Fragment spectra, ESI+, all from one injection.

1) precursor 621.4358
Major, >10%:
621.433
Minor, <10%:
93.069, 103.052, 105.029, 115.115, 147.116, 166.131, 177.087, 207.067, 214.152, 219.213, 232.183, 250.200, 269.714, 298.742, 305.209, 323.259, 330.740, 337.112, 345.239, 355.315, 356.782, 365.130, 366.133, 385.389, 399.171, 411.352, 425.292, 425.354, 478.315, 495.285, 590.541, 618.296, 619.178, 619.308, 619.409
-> The ion is C34H62NaO8+. Another ion of the same compound would help confirm this. Retention time: 8.9 min.

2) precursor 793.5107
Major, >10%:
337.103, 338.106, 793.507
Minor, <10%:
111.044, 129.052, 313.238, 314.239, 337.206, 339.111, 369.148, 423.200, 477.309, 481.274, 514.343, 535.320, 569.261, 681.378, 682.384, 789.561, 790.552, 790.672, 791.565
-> C42H74NaO12+; most likely C42H74O12 as [M+Na]+. No structure assigned. Retention time: 9.0 min.
Fragment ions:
- 681.378 C34H58NaO12+
- 793.507 C42H74NaO12+ (precursor)

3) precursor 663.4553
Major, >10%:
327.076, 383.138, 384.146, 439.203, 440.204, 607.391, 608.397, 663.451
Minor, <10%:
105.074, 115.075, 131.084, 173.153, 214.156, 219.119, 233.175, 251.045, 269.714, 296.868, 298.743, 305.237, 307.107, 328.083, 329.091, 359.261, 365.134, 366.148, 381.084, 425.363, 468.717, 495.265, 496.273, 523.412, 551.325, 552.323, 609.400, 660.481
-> [M+H]+ of C42H63O4P; probably Tris(2,4-di-tert-butylphenyl)phosphate, CC(C)(C)c1ccc(OP(=O)(Oc2ccc(C(C)(C)C)cc2C(C)(C)C)Oc2ccc(C(C)(C)C)cc2C(C)(C)C)c(C(C)(C)C)c1 or a near isomer. Retention time: 9.0 min.
Fragment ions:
- 131.084 C10H11+
- 251.045 C12H12O4P+
- 383.138 C22H24O4P+
- 439.203 C26H32O4P+
- 495.265 C30H40O4P+
- 551.325 C34H48O4P+
- 607.391 C38H56O4P+ (C4H8 lost)
- 609.400 C38H58O4P+ (C4H6 lost)
- 663.451 C42H64O4P+ (precursor)
Structure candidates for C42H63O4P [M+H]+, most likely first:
- Tris(2,4-di-tert-butylphenyl)phosphate, CC(C)(C)c1ccc(OP(=O)(Oc2ccc(C(C)(C)C)cc2C(C)(C)C)Oc2ccc(C(C)(C)C)cc2C(C)(C)C)c(C(C)(C)C)c1, p=0.50
- tris(3,4-ditert-butylphenyl) phosphate, CC(C)(C)c1ccc(OP(=O)(Oc2ccc(C(C)(C)C)c(C(C)(C)C)c2)Oc2ccc(C(C)(C)C)c(C(C)(C)C)c2)cc1C(C)(C)C, p=0.04
- not listed, p=0.46

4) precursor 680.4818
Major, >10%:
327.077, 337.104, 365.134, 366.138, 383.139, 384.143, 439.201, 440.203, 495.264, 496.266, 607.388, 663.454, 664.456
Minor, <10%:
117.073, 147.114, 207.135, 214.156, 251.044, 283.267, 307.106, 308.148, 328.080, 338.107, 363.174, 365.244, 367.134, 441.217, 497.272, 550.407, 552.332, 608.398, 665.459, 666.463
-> [M+NH4]+ of C42H63O4P, probably Tris(2,4-di-tert-butylphenyl)phosphate, CC(C)(C)c1ccc(OP(=O)(Oc2ccc(C(C)(C)C)cc2C(C)(C)C)Oc2ccc(C(C)(C)C)cc2C(C)(C)C)c(C(C)(C)C)c1. Retention time: 9.0 min.
Fragment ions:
- 251.044 C12H12O4P+
- 307.106 C16H20O4P+
- 383.139 C22H24O4P+
- 439.201 C26H32O4P+
- 495.264 C30H40O4P+
- 607.388 C38H56O4P+ (C4H11N lost)
- 663.454 C42H64O4P+ (NH3 lost)
Structure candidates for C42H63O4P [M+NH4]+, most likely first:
- Tris(2,4-di-tert-butylphenyl)phosphate, CC(C)(C)c1ccc(OP(=O)(Oc2ccc(C(C)(C)C)cc2C(C)(C)C)Oc2ccc(C(C)(C)C)cc2C(C)(C)C)c(C(C)(C)C)c1, p=0.83
- not listed, p=0.17

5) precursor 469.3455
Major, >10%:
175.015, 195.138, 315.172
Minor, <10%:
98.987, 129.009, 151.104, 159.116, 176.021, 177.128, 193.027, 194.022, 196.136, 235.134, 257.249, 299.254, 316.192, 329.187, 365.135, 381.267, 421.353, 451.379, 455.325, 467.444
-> C27H50O4P+; most likely C27H49O4P as [M+H]+. No structure assigned. Retention time: 9.0 min.
Fragment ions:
- 159.116 C12H15+
- 175.015 C6H8O4P+
- 177.128 C12H17O+
- 315.172 C16H28O4P+
- 329.187 C17H30O4P+
- 455.325 C26H48O4P+ (CH2 lost)
Structure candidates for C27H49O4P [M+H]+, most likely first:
- CC(C)CCCCCCCCOP(=O)(OCCCCCCCC(C)C)Oc1ccccc1 (in silico), p=0.13
- CCCCCCCCCCCOP(=O)(OCCCCCCCCCC)Oc1ccccc1 (in silico), p=0.06
- not listed, p=0.81

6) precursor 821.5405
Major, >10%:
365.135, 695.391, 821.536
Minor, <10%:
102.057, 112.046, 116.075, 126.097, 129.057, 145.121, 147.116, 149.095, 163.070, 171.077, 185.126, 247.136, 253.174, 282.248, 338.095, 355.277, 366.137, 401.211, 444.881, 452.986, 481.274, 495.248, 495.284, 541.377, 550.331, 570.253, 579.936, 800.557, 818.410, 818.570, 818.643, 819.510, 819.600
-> Ion formula probably C44H78NaO12+. Another ion of the same compound would help confirm this. Retention time: 9.0 min.

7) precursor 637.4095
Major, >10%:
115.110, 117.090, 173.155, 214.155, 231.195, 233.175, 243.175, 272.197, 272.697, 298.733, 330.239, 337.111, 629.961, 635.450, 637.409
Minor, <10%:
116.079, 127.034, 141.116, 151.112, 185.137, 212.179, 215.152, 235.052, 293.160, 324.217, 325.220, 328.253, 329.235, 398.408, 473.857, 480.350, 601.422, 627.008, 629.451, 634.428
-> C34H62KO8+; most likely C34H62O8 as [M+K]+. No structure assigned. Another ion of the same compound would help confirm this. Retention time: 9.1 min.
Fragment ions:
- 115.110 C7H15O+
- 117.090 C6H13O2+
- 151.112 C10H15O+
- 231.195 C13H27O3+
- 233.175 C12H25O4+
- 243.175 C17H23O+
- 293.160 C13H25O7+
- 325.220 C15H33O7+
- 637.409 C34H62KO8+ (precursor)

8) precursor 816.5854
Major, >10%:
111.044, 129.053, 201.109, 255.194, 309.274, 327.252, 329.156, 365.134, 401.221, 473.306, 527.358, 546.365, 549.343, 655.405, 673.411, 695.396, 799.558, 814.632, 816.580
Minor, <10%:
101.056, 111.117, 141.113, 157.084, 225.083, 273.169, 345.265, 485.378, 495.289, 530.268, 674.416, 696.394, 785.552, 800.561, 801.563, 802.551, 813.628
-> Ion formula probably C44H82NO12+. This scan alone may not settle the call. Retention time: 9.1 min.
Fragment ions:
- 111.044 C6H7O2+
- 111.117 C8H15+
- 129.053 C6H9O3+
- 157.084 C8H13O3+
- 201.109 C10H17O4+
- 255.194 C15H27O3+
- 273.169 C14H25O5+
- 309.274 C20H37O2+
- 327.252 C19H35O4+
- 329.156 C16H25O7+
- 401.221 C31H29+
- 473.306 C25H45O8+
- 485.378 C28H53O6+
- 527.358 C29H51O8+
- 546.365 C28H52NO9+
- 673.411 C35H61O12+
- 799.558 C44H79O12+ (NH3 lost)
- 816.580 C44H82NO12+ (precursor)

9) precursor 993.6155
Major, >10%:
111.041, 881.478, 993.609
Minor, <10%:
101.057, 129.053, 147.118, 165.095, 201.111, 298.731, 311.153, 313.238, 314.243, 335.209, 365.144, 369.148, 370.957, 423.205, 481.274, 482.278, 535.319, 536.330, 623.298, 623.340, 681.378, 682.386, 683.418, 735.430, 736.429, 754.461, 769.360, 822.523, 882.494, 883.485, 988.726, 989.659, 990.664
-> C52H90NaO16+; most likely C52H90O16 as [M+Na]+. No structure assigned. This scan alone may not settle the call. Retention time: 9.1 min.
Fragment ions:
- 101.057 C5H9O2+
- 111.041 C4H8NaO2+
- 129.053 C6H9O3+
- 313.238 C18H33O4+
- 769.360 C36H58NaO16+
- 881.478 C44H74NaO16+
- 993.609 C52H90NaO16+ (precursor)

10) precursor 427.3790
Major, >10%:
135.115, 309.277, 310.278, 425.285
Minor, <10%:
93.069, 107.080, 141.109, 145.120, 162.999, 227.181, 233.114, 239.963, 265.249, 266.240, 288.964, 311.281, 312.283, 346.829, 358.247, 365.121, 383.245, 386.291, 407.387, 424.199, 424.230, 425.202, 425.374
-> Ion formula probably C26H51O4+. Retention time: 9.2 min.
Fragment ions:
- 93.069 C7H9+
- 135.115 C10H15+
- 145.120 C8H17O2+
- 265.249 C18H33O+
- 309.277 C20H37O2+
Structure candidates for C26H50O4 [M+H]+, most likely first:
- 2-(2-butoxyethoxy)ethyl (Z)-octadec-9-enoate, CCCCCCCCC=CCCCCCCCC(=O)OCCOCCOCCCC, p=0.18
- 2-octanoyloxyoctadecanoic acid, CCCCCCCCCCCCCCCCC(OC(=O)CCCCCCC)C(=O)O, p=0.05
- CCCCCCCCC=CCCCCCCCC(=O)OCCOCC(C)OCCC (in silico), p=0.03
- not listed, p=0.74

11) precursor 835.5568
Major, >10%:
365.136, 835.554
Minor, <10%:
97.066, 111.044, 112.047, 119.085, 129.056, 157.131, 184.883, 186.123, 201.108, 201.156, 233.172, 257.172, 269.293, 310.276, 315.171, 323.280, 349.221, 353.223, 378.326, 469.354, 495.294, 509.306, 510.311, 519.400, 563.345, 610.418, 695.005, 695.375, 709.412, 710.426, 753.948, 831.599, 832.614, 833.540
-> Ion formula probably C45H80NaO12+. Another ion of the same compound would help confirm this. Retention time: 9.3 min.
Fragment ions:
- 111.044 C6H7O2+
- 119.085 C9H11+
- 201.108 C8H18NaO4+
- 233.172 C12H25O4+
- 349.221 C17H33O7+
- 469.354 C27H49O6+
- 563.345 C28H51O11+
- 709.412 C36H62NaO12+
- 835.554 C45H80NaO12+ (precursor)

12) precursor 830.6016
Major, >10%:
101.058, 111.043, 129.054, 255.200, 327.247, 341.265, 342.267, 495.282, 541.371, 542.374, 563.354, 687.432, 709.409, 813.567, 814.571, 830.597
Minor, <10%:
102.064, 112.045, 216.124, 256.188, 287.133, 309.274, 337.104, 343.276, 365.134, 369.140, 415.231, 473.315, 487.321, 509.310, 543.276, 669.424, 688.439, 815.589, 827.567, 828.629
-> Ion formula probably C45H84NO12+. This scan alone may not settle the call. Retention time: 9.3 min.
Fragment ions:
- 101.058 C5H9O2+
- 111.043 C6H7O2+
- 129.054 C6H9O3+
- 216.124 C10H18NO4+
- 256.188 C14H26NO3+
- 287.133 C10H23O9+
- 309.274 C20H37O2+
- 337.104 C20H17O5+
- 341.265 C20H37O4+
- 415.231 C21H35O8+
- 487.321 C26H47O8+
- 495.282 C23H43O11+
- 541.371 C30H53O8+
- 687.432 C36H63O12+
- 813.567 C45H81O12+ (NH3 lost)
- 830.597 C45H84NO12+ (precursor)

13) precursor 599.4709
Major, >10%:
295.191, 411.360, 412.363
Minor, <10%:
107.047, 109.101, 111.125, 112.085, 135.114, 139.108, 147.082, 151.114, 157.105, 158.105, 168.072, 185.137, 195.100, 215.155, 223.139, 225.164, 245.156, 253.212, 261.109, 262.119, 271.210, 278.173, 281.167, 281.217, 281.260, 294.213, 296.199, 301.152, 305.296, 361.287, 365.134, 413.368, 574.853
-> Ion formula probably C38H63O5+. This scan alone may not settle the call. Retention time: 9.4 min.
Fragment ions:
- 107.047 C7H7O+
- 109.101 C8H13+
- 195.100 C11H15O3+
- 261.109 C15H17O4+
- 295.191 C17H27O4+
- 411.360 C29H47O+
Structure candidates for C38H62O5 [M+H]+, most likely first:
- CCC(CCC(C)C1CCC2C3C(=O)C=C4CC(OC(=O)CCCCCCCC(=O)O)CCC4(C)C3CCC12C)C(C)C (in silico), p=0.10
- not listed, p=0.90

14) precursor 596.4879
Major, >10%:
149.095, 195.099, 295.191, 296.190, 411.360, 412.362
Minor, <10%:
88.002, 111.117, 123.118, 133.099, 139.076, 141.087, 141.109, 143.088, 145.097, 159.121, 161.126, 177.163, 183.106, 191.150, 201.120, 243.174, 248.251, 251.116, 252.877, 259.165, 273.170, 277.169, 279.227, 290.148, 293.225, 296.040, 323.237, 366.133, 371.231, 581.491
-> Ion formula probably C35H66NO6+. This scan alone may not settle the call. Much of the strong signal is not assigned to this ion. Retention time: 9.4 min.

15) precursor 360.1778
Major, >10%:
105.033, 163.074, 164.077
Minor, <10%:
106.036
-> [M+NH4]+ of C20H22O5; probably Di(propylene glycol) dibenzoate, CC(COCC(C)OC(=O)c1ccccc1)OC(=O)c1ccccc1 or a near isomer. Class: Benzene and substituted derivatives. Retention time: 9.5 min.
Fragment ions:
- 105.033 C7H5O+
- 163.074 C10H11O2+
Structure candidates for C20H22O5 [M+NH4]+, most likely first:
- Di(propylene glycol) dibenzoate, CC(COCC(C)OC(=O)c1ccccc1)OC(=O)c1ccccc1, p=0.34
- 2-(2-benzoyloxypropoxy)propyl benzoate, CC(COC(=O)c1ccccc1)OCC(C)OC(=O)c1ccccc1, p=0.14
- 2-(1-benzoyloxypropan-2-yloxy)propyl benzoate, CC(COC(=O)c1ccccc1)OC(C)COC(=O)c1ccccc1, p=0.06
- 3-(3-benzoyloxypropoxy)propyl benzoate, O=C(OCCCOCCCOC(=O)c1ccccc1)c1ccccc1, p=0.04
- not listed, p=0.42

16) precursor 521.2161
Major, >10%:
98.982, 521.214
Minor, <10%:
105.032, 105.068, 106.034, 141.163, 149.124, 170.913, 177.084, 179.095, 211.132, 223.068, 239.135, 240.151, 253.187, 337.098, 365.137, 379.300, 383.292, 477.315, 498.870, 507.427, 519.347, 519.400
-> Ion formula probably C28H34NaO8+. Another ion of the same compound would help confirm this. Retention time: 9.5 min.

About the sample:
Organism or sample type: Homo sapiens
Instrument: maXis
Run details: material: skin swab
Title: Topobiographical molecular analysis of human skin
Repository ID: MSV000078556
